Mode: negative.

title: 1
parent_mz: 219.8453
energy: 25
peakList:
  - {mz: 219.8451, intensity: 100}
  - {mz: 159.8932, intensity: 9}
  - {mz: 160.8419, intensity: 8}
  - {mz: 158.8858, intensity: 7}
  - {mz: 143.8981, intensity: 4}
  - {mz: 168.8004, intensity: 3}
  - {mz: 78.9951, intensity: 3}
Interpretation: Reads as inorganic or metal-containing ion. (p = 0.80). Retention time: 14.2 min.

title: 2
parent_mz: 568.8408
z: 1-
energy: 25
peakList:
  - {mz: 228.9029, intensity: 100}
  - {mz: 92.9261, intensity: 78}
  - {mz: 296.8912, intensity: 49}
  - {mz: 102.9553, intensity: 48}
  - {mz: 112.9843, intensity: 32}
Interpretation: Reads as inorganic or metal-containing ion. (p = 0.80). Retention time: 14.2 min.

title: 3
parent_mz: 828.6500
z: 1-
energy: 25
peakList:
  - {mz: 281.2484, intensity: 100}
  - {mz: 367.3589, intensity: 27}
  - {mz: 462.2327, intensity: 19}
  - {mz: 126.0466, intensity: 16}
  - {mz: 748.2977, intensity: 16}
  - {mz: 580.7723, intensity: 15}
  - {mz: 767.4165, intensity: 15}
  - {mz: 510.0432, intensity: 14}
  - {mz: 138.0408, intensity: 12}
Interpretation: Assigned ions: 367.3589 C24H47O2-, 281.2484 C18H33O2-, 138.0408 C3H8NO5-. Likely formula C47H92NO8P ([M-H]-, ion C47H91NO8P-). Class: Glycerophospholipids. (p = 0.81). Retention time: 14.2 min.

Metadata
Source: Homo sapiens
Instrument: Thermo Q Exactive Orbitrap
This injection: a blank or control run
Method: negative ion mode
Strain: RCC4
Genotype: control shRNA (shNC)
Material: renal cancer cells
Extract: methanol-chloroform lipid extraction
Medium: DMEM with 10% fetal bovine serum
Title: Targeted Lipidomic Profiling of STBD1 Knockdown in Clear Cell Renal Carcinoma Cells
